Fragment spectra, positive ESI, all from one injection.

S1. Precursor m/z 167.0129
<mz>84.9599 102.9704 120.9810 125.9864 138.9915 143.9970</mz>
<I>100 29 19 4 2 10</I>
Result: Reads as inorganic or metal-containing ion. Confidence 0.80. RT 7.4 min.

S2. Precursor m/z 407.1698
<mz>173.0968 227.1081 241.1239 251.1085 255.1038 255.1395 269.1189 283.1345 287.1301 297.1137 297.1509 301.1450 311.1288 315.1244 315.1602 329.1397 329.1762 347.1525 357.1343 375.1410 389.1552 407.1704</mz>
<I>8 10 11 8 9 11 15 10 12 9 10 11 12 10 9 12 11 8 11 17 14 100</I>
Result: Assigned ions: 329.1762 C20H25O4+, 329.1397 C19H21O5+, 311.1288 C19H19O4+. C21H27O8+; most likely C21H26O8 as [M+H]+. No structure assigned. RT 7.6 min.

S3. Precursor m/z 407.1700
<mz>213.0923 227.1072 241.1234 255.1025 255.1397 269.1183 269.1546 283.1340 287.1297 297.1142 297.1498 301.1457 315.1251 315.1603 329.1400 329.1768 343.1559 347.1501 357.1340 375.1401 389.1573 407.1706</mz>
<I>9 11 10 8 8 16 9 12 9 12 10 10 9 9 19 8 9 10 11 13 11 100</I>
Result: Assigned ions: 283.1340 C18H19O3+, 269.1183 C17H17O3+, 227.1072 C15H15O2+. Ion formula C21H27O8+; adduct and structure open. Confidence 1.00. RT 7.3 min.

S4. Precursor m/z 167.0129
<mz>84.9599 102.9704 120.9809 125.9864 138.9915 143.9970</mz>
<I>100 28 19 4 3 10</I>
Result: Reads as inorganic or metal-containing ion. Confidence 0.80. RT 7.6 min.

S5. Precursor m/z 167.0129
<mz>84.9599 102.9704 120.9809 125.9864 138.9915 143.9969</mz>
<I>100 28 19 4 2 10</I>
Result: Reads as inorganic or metal-containing ion. Confidence 0.80. RT 7.1 min.

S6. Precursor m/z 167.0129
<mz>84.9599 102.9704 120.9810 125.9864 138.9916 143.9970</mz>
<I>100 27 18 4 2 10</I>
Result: Reads as inorganic or metal-containing ion. Confidence 0.80. RT 7.7 min.

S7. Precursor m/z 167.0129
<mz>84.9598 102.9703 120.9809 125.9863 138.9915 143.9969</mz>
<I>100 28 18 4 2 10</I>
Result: Reads as inorganic or metal-containing ion. Confidence 0.80. RT 7.5 min.

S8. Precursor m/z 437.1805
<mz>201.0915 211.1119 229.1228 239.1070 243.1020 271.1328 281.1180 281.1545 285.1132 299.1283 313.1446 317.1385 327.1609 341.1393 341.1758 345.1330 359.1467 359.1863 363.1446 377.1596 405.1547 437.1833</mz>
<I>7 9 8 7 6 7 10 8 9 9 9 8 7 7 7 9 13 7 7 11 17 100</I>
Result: Fragments: 405.1547 C21H25O8+, 377.1596 C20H25O7+, 299.1283 C18H19O4+. Best ion formula, uncertain: C22H29O9+. Confidence 0.81. RT 7.6 min.

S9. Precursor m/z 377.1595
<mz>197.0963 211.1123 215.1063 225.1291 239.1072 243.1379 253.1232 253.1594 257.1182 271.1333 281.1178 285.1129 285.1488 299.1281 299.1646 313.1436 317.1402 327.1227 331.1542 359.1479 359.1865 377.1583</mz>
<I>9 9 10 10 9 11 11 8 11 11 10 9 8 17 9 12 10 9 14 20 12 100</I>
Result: Peaks explained: 331.1542 C19H23O5+, 313.1436 C19H21O4+, 299.1281 C18H19O4+, 271.1333 C17H19O3+, 257.1182 C16H17O3+, 253.1232 C17H17O2+. Ion formula C20H25O7+; adduct and structure open. Confidence 1.00. RT 7.0 min.

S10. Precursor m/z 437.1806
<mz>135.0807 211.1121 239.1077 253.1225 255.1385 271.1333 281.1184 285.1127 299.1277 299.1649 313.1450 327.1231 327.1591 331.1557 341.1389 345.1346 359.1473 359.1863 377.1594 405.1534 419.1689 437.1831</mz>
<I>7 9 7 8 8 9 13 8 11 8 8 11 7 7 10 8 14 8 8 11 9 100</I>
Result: Fragment formulas: 327.1231 C19H19O5+, 299.1277 C18H19O4+. C22H29O9+; most likely C22H28O9 as [M+H]+. No structure assigned. Confidence 0.86. RT 7.4 min.

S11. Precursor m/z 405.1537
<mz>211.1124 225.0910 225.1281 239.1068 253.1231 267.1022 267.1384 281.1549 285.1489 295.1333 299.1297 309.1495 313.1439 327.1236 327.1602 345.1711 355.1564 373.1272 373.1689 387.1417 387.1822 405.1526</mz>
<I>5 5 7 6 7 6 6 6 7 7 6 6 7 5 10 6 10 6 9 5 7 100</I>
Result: Best ion formula, uncertain: C21H25O8+. Possibly formed in the source. Confidence 0.85. RT 7.2 min.

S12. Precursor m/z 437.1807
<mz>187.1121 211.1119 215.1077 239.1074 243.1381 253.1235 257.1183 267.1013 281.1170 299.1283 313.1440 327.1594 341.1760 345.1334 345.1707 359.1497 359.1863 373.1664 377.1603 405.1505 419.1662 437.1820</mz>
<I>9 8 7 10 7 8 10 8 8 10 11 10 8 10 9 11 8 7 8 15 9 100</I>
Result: Fragments: 359.1497 C20H23O6+, 313.1440 C19H21O4+. Best ion formula, uncertain: C22H29O9+. Confidence 0.79. RT 7.7 min.
Possible structures for C22H28O9 [M+H]+ (probability): holocanthone, CC(=O)OC1C(=O)OC2CC3C(C)=CC(=O)C(O)C3(C)C3C4(O)OCC23C1C(C)C4O 0.38 | C=C1C(=O)OC2C=C(CO)C(OC(C)=O)CC3OC3(C)CC(OC(=O)C3(C)OC3C)C12 0.04 | none of these 0.58

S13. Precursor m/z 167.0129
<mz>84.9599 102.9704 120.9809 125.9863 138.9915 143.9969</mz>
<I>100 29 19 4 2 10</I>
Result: Reads as inorganic or metal-containing ion. Confidence 0.80. RT 6.9 min.

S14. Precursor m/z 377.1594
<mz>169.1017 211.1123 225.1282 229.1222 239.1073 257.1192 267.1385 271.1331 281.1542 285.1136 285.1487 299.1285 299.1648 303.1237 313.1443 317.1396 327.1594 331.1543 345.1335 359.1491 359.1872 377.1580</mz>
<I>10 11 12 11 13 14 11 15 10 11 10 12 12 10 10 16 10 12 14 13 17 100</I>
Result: Peaks explained: 317.1396 C18H21O5+, 271.1331 C17H19O3+. Ion formula C20H25O7+; adduct and structure open. Possibly formed in the source. Confidence 1.00. RT 7.3 min.

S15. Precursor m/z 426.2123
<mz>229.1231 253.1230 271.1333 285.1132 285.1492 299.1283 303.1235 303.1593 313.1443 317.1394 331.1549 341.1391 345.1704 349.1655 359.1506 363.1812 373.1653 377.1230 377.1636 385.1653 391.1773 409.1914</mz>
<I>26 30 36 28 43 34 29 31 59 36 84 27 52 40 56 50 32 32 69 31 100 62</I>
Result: Peaks explained: 359.1506 C20H23O6+, 345.1704 C20H25O5+, 331.1549 C19H23O5+, 313.1443 C19H21O4+. C21H32NO8+; most likely C21H28O8 as [M+NH4]+. No structure assigned. Confidence 0.97. RT 7.1 min.

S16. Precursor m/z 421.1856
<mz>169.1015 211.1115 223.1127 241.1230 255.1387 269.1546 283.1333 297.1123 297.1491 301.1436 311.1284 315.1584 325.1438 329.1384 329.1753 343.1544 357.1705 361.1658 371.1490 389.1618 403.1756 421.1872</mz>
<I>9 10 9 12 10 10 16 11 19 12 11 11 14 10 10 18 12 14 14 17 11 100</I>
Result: Main product ions: 371.1490 C21H23O6+, 343.1544 C20H23O5+, 297.1491 C19H21O3+, 283.1333 C18H19O3+. C22H29O8+; most likely C22H28O8 as [M+H]+. No structure assigned. Confidence 0.88. RT 7.1 min.

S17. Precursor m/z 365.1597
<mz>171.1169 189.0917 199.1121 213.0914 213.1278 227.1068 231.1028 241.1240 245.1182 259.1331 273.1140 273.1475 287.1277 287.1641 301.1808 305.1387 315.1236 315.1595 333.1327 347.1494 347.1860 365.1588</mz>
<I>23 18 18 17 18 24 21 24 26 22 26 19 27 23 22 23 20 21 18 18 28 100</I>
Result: Fragment formulas: 287.1277 C17H19O4+, 245.1182 C15H17O3+. C19H25O7+; most likely C19H24O7 as [M+H]+. No structure assigned. Confidence 0.73. RT 7.7 min.

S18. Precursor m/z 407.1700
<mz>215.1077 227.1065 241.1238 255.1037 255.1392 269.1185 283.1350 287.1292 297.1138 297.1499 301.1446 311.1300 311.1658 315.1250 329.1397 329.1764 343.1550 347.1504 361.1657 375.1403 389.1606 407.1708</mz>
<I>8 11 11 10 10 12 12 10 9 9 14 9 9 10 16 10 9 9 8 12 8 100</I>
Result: Main product ions: 329.1397 C19H21O5+, 301.1446 C18H21O4+, 269.1185 C17H17O3+, 227.1065 C15H15O2+. C21H27O8+; most likely C21H26O8 as [M+H]+. No structure assigned. Confidence 0.86. RT 7.5 min.

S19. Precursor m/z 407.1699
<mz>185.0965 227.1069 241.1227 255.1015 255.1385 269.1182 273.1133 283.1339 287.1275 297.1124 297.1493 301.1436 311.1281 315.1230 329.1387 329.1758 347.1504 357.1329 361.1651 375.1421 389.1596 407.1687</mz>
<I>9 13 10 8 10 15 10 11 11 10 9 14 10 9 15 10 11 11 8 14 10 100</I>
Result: Peaks explained: 329.1387 C19H21O5+, 301.1436 C18H21O4+, 287.1275 C17H19O4+, 283.1339 C18H19O3+, 269.1182 C17H17O3+, 227.1069 C15H15O2+. C21H27O8+; most likely C21H26O8 as [M+H]+. No structure assigned. Confidence 0.83. RT 7.4 min.

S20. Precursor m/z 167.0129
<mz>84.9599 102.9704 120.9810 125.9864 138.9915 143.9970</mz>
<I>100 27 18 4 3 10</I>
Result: Reads as inorganic or metal-containing ion. Confidence 0.80. RT 7.2 min.

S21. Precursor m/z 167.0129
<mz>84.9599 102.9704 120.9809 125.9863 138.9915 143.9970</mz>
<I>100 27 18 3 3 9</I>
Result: Reads as inorganic or metal-containing ion. Confidence 0.80. RT 7.0 min.

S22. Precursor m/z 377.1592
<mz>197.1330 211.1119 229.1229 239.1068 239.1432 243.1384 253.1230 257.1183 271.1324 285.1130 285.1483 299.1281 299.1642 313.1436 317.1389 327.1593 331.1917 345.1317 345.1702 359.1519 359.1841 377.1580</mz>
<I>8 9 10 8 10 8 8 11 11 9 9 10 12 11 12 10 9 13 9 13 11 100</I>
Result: Main product ions: 317.1389 C18H21O5+, 299.1642 C19H23O3+, 271.1324 C17H19O3+, 257.1183 C16H17O3+. Ion formula C20H25O7+; adduct and structure open. Confidence 0.91. RT 7.7 min.

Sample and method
Source given for the study: environmental samples
MS platform: Q Exactive
Method: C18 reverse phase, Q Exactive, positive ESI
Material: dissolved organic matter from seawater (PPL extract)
Extract: solid phase extraction (PPL), methanol
Setting: Station M
Data set: Lab ETNP 2017 and 2018
